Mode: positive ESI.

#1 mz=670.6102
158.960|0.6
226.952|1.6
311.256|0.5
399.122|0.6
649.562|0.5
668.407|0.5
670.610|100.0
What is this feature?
Likely inorganic or metal-containing ion. This scan alone may not settle the call. tR 684 s.

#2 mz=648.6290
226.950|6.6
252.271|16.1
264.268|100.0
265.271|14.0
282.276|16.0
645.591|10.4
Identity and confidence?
A weak lead: Cer 42:2;O2, C42H81NO3, [M+H]+. This scan alone may not settle the call. tR 685 s.
Peaks:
- 264.268: C18H34N+
- 252.271: C17H34N+

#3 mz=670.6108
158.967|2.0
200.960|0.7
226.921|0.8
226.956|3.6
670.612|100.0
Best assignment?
Ion formula C42H81NNaO3+; adduct and structure open. Another ion of the same compound would help confirm this. tR 681 s.

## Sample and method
Source given for the study: animalia
Instrument: maXis
Preparation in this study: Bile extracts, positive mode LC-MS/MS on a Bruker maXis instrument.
Sample: method: positive mode LC-MS/MS, maXis; material: gallbladder
Data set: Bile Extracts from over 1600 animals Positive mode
